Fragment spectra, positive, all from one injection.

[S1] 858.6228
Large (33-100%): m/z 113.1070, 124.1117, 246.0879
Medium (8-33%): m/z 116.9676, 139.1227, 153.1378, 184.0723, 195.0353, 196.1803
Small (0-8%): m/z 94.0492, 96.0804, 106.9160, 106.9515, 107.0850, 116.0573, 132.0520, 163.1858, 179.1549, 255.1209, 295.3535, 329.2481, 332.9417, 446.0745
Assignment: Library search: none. No confident formula. By mass alone: 153.1378 C9H17N2+, 139.1227 C8H15N2+, 124.1117 C8H14N+, 113.1070 C6H13N2+. Eluted at 59.4 min.

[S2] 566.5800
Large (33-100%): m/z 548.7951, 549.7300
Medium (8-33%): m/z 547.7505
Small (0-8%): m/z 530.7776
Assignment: Reads as inorganic or metal-containing ion. Eluted at 58.0 min.

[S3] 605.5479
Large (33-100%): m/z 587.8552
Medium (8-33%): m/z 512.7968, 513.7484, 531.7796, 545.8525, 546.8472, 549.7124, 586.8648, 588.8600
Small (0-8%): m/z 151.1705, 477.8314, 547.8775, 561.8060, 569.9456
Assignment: Reads as inorganic or metal-containing ion. Eluted at 63.5 min.

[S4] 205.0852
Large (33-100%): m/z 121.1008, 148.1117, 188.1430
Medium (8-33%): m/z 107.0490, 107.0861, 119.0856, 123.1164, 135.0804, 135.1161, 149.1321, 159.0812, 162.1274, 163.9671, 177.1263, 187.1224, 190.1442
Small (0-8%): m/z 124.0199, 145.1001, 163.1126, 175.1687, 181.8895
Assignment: Best ion formula, uncertain: C12H13O3+. The call may need more than this one scan. Eluted at 61.8 min.

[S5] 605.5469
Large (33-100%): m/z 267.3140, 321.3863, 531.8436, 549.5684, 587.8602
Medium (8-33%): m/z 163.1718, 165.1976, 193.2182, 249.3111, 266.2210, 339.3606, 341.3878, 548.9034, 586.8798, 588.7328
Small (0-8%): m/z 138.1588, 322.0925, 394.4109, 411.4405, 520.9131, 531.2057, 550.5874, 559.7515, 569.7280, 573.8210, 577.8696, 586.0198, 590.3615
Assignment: Ion formula C39H73O4+; adduct and structure open. This scan alone may not settle the call. Eluted at 59.2 min.

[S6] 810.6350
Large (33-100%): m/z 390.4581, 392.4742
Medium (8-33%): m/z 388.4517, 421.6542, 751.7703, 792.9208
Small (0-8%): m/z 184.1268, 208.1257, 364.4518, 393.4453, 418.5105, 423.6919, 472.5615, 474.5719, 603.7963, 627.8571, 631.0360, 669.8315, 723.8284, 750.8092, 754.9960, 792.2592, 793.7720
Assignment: Ion formula C47H89NO7P+; adduct and structure open. This scan alone may not settle the call. Much of the strong signal is not assigned to this ion. Eluted at 64.5 min.

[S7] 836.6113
Large (33-100%): m/z 184.1113 [C13H14N+]
Medium (8-33%): m/z 656.8453, 776.7369, 777.8286
Small (0-8%): m/z 184.8430, 502.5097, 548.6387, 644.9351, 651.8254, 652.8225, 653.8076, 658.9994, 674.9539, 676.7960, 692.7952, 704.8750, 818.1456, 818.9092
Assignment: Best ion formula, uncertain: C48H87NO8P+. Eluted at 57.1 min.

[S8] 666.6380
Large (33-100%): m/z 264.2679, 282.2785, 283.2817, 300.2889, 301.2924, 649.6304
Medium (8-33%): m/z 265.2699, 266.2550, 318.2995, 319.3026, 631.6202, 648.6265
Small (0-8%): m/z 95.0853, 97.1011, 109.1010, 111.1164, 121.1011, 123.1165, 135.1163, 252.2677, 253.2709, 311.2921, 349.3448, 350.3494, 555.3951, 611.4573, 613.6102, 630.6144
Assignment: Ion formula C42H84NO4+; adduct and structure open. Eluted at 63.1 min.

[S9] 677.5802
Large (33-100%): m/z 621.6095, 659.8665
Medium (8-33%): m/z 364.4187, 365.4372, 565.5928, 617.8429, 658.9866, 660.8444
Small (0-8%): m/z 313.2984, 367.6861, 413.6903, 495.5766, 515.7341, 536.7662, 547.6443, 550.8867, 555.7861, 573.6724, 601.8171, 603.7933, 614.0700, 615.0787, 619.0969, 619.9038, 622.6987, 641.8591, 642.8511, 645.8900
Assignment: Reads as inorganic or metal-containing ion. Eluted at 60.5 min.

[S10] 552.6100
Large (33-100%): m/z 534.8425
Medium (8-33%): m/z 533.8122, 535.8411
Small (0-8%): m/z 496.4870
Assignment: Reads as inorganic or metal-containing ion. This scan alone may not settle the call. Eluted at 64.7 min.

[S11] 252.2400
Large (33-100%): m/z 140.1432 [C9H18N+], 153.1384 [C9H17N2+ (loss of C6H13N)]
Medium (8-33%): m/z 138.1276 [C9H16N+], 180.1744 [C12H22N+ (loss of C3H8N2)], 195.1852 [C12H23N2+ (loss of C3H7N)], 252.2438 [precursor]
Small (0-8%): m/z 96.0807, 98.0964 [C6H12N+], 99.0916, 100.1120, 113.1072, 126.1276, 155.1540 [C9H19N2+ (loss of C6H11N)], 210.1483, 235.2164
Assignment: Ion C15H30N3+, likely [M+H]+ of C15H29N3; structure open. Eluted at 54.7 min.

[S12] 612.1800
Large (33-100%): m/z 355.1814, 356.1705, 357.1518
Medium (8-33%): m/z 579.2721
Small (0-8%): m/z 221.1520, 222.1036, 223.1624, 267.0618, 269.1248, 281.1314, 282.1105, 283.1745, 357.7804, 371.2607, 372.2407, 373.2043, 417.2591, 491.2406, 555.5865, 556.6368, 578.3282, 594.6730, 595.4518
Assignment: Reads as siloxane background ion. This scan alone may not settle the call. Eluted at 59.2 min.

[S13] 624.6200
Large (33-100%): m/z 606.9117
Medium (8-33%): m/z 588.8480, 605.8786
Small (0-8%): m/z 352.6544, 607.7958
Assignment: Reads as inorganic or metal-containing ion. Eluted at 64.4 min.

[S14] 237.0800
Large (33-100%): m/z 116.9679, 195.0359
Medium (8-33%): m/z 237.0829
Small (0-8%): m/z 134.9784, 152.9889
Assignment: Reads as calcium adduct ion (CaC8H21O3S+). Eluted at 54.7 min.

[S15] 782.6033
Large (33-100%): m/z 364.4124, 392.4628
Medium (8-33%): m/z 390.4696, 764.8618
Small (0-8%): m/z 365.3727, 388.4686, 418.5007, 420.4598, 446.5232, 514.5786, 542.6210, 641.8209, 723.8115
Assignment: Best ion formula, uncertain: C45H85NO7P+. Much of the strong signal is not assigned to this ion. Eluted at 62.3 min.

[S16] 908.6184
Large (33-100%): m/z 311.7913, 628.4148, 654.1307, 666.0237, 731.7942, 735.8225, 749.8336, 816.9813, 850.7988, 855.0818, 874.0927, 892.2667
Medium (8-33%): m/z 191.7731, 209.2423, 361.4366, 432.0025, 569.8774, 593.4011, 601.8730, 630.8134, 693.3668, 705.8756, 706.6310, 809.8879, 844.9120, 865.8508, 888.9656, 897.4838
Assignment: Best ion formula, uncertain: C47H91NO13P+. Much of the strong signal is not assigned to this ion. Eluted at 55.0 min.

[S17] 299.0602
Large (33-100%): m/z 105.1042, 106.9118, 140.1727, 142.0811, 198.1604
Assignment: Best ion formula, uncertain: C12H16N2O3PS+. Eluted at 56.2 min.

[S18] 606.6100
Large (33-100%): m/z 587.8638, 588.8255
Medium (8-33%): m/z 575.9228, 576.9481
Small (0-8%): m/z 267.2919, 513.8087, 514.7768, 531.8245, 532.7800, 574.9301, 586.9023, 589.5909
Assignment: Reads as inorganic or metal-containing ion. Eluted at 64.5 min.

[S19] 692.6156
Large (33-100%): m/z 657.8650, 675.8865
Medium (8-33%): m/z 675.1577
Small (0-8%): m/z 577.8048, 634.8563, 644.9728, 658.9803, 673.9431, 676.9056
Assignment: Best ion formula, uncertain: C43H82NO5+. Much of the strong signal is not assigned to this ion. Eluted at 64.9 min.

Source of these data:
Source: Homo sapiens
MS platform: LTQ Orbitrap Velos
Time: 36 h
Method: lipidomics LC-MS/MS positive mode, HSS T3 column, LTQ Orbitrap Velos
Treatment: icMERS-CoV infection
Material: primary human airway epithelial cells
Study: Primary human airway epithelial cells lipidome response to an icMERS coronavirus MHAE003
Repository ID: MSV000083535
